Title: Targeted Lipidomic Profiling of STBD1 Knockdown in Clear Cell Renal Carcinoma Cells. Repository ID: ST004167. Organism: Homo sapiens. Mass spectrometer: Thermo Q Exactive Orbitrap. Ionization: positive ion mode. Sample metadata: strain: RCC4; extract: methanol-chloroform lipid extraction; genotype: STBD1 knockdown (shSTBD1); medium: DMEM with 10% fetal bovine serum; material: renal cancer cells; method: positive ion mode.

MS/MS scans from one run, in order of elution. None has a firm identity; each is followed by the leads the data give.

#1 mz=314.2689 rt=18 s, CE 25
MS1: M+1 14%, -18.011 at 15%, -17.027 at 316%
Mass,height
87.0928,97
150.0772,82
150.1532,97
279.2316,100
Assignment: Tentative composition C18H36NO3+. Much of the strong signal is not assigned to this ion.

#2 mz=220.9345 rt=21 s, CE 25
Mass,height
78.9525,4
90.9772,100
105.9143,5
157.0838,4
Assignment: Likely inorganic or metal-containing ion.

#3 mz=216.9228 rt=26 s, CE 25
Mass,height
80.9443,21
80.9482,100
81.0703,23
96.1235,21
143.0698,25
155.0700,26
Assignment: Probably not a sample metabolite as such: salt cluster ion, C2H2O4ClNa4+. This scan alone may not settle the call. The spectrum may be mixed.

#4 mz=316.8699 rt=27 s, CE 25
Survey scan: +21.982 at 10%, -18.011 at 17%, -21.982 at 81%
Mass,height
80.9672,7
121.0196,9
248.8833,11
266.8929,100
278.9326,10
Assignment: Likely inorganic or metal-containing ion.

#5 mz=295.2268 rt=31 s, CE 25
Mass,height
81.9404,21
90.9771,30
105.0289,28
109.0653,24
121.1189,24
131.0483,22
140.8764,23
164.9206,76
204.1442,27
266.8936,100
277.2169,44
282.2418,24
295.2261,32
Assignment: Tentative composition C18H31O3+. This scan alone may not settle the call. Much of the strong signal is not assigned to this ion. The spectrum may be mixed.

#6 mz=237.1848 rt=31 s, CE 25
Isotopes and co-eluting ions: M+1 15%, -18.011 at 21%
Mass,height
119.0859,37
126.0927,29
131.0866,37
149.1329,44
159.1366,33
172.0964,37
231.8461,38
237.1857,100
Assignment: Tentative composition C15H25O2+.

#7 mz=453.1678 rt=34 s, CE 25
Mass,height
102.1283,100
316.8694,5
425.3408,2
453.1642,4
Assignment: Tentative composition C24H30KO6+. Another ion of the same compound would help confirm this. Much of the strong signal is not assigned to this ion. The spectrum may be mixed.

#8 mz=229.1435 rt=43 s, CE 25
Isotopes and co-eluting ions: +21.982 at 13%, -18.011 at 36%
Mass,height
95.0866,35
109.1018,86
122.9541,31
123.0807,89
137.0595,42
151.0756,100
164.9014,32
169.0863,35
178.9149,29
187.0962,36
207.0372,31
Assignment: Ion C12H21O4+, likely [M+H]+ of C12H20O4; structure open.
Assigned peaks: m/z 95.0866 C7H11+ (C5H10O4 lost) | m/z 109.1018 C8H13+ (C4H8O4 lost) | m/z 123.0807 C8H11O+ (C4H10O3 lost) | m/z 151.0756 C9H11O2+ (C3H10O2 lost) | m/z 169.0863 C9H13O3+ (C3H8O lost)

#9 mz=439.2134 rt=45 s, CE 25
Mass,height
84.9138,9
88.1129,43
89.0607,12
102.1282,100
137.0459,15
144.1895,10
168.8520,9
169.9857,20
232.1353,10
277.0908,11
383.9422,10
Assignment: Fragments with one fitting formula: 102.1282 C6H16N+, 89.0607 C4H9O2+, 88.1129 C5H14N+. Formula: undetermined. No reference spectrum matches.

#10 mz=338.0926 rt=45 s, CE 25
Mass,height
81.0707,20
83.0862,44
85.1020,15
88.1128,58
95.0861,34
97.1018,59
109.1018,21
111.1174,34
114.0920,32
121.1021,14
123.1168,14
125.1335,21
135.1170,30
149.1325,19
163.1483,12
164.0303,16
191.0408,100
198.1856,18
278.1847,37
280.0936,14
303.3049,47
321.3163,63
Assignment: Fragments with one fitting formula: 135.1170 C10H15+, 125.1335 C9H17+, 121.1021 C9H13+, 114.0920 C6H12NO+, 111.1174 C8H15+, 109.1018 C8H13+, 97.1018 C7H13+, 95.0861 C7H11+, 88.1128 C5H14N+, 85.1020 C6H13+, 83.0862 C6H11+, 81.0707 C6H9+. Formula: undetermined. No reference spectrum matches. The spectrum may be mixed.

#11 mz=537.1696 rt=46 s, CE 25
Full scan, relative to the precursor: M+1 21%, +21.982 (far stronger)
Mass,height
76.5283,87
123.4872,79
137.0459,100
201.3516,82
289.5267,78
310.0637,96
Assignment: Composition C20H25N8O10+; not identified further. Another ion of the same compound would help confirm this. Much of the strong signal is not assigned to this ion.

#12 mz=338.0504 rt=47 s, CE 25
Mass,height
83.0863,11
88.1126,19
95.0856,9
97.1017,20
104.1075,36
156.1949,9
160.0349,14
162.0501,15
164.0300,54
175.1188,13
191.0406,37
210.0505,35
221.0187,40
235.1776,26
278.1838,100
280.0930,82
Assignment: Fragments with one fitting formula: 104.1075 C5H14NO+, 97.1017 C7H13+, 95.0856 C7H11+, 88.1126 C5H14N+, 83.0863 C6H11+. Commonly read as 104.1075 (choline), though other structures fit. Formula: undetermined. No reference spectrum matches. The spectrum may be mixed.

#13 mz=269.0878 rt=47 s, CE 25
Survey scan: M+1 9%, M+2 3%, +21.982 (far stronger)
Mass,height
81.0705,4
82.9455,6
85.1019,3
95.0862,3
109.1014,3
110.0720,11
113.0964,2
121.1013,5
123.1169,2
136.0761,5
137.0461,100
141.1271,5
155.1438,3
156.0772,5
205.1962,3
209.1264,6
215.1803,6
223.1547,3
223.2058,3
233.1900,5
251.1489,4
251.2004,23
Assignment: Tentatively Inosine, O=c1nc[nH]c2c1ncn2C1OC(CO)C(O)C1O or a related isomer (C10H12N4O5, [M+H]+). This scan alone may not settle the call.
Possible structures for C10H12N4O5 [M+H]+ (probability): 47% Inosine, O=c1nc[nH]c2c1ncn2C1OC(CO)C(O)C1O | 17% Allopurinol riboside, OCC1OC(n2ncc3c(O)ncnc32)C(O)C1O | 36% something else
Assigned peaks: m/z 110.0720 C5H8N3+ (C5H5NO5 lost) | m/z 136.0761 C8H10NO+ (C2H3N3O4 lost) | m/z 137.0461 C5H5N4O+ (C5H8O4 lost) | m/z 156.0772 C6H10N3O2+ (C4H3NO3 lost)

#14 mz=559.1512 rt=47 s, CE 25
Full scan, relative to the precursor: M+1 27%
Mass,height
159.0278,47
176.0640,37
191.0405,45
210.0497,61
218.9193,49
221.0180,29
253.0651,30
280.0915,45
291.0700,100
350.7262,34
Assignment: Tentative composition C20H24N8NaO10+. Another ion of the same compound would help confirm this.
Assigned peaks: m/z 210.0497 C6H9N3NaO4+ | m/z 280.0915 C10H15N3NaO5+

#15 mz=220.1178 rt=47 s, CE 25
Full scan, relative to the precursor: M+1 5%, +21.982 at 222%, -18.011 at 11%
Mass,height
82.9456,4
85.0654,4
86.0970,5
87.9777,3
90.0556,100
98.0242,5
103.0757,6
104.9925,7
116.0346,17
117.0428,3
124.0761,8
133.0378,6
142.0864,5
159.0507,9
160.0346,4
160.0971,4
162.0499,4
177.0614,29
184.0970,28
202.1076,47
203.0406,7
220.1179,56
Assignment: [M+H]+ of C9H17NO5, probably pantothenic acid, CC(C)(CO)C(O)C(=O)NCCC(=O)O. Class: Organooxygen compounds.
Possible structures for C9H17NO5 [M+H]+ (probability): 90% pantothenic acid, CC(C)(CO)C(O)C(=O)NCCC(=O)O | 10% something else
Assigned peaks: m/z 86.0970 C5H12N+ (C4H6O5 lost) | m/z 90.0556 C3H8NO2+ (C6H10O3 lost) | m/z 98.0242 C4H4NO2+ (C5H14O3 lost) | m/z 103.0757 C5H11O2+ (C4H7NO3 lost) | m/z 116.0346 C4H6NO3+ (C5H12O2 lost) | m/z 124.0761 C7H10NO+ (C2H8O4 lost) | m/z 142.0864 C7H12NO2+ (C2H6O3 lost) | m/z 184.0970 C9H14NO3+ (2 H2O lost) | m/z 202.1076 C9H16NO4+ (H2O lost) | m/z 220.1179 C9H18NO5+ (precursor)

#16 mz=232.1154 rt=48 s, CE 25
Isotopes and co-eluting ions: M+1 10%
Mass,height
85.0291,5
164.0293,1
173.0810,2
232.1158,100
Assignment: [M+Na]+ of C8H19NO5; best candidate, uncertain: bis-tris, OCCN(CCO)C(CO)(CO)CO. Class: Organonitrogen compounds. Another ion of the same compound would help confirm this.
Assigned peaks: m/z 85.0291 C4H5O2+ (C4H14NNaO3 lost) | m/z 173.0810 C8H13O4+ (H6NNaO lost) | m/z 232.1158 C8H19NNaO5+ (precursor)

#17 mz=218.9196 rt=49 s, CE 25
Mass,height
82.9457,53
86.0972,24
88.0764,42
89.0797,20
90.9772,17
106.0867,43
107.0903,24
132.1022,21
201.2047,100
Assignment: Formula: undetermined. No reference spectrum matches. The spectrum may be mixed.

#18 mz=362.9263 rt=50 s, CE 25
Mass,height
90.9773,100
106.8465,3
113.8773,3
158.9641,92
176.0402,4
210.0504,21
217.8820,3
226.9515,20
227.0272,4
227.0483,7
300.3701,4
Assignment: Probably not a sample metabolite as such: salt cluster ion, C5H5O10Na6+.

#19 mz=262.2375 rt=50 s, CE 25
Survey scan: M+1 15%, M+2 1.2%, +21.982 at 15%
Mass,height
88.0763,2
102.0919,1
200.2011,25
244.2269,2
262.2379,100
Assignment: [M+H]+ of C14H31NO3; best candidate, uncertain: 2-[2-(2-hydroxyethoxy)ethyl-octylamino]ethanol, CCCCCCCCN(CCO)CCOCCO. Class: Organonitrogen compounds.
Possible structures for C14H31NO3 [M+H]+ (probability): 69% 2-[2-(2-hydroxyethoxy)ethyl-octylamino]ethanol, CCCCCCCCN(CCO)CCOCCO | 31% something else
Assigned peaks: m/z 88.0763 C4H10NO+ (C10H22O2 lost) | m/z 102.0919 C5H12NO+ (C9H20O2 lost) | m/z 200.2011 C12H26NO+ (C2H6O2 lost) | m/z 262.2379 C14H32NO3+ (precursor)

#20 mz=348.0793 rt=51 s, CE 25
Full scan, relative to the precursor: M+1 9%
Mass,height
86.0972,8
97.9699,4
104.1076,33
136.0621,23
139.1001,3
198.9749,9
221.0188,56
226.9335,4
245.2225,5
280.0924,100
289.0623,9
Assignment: Fragments with one fitting formula: 136.0621 C5H6N5+, 104.1076 C5H14NO+, 86.0972 C5H12N+. Commonly read as 136.0621 (protonated adenine), 104.1076 (choline), though other structures fit. Formula: undetermined. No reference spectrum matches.

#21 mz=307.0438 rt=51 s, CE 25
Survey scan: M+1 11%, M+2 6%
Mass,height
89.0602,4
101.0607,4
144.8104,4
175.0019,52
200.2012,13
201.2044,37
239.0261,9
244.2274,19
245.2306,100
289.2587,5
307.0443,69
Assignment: Tentative composition C10H12KN4O5+. Another ion of the same compound would help confirm this.

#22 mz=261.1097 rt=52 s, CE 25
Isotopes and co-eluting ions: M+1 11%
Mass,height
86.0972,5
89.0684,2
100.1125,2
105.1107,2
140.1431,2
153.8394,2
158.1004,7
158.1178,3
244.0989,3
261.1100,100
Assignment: Fragments with one fitting formula: 100.1125 C6H14N+, 86.0972 C5H12N+. Commonly read as 86.0972 (leucine or isoleucine immonium), though other structures fit. Formula: undetermined. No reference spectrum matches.
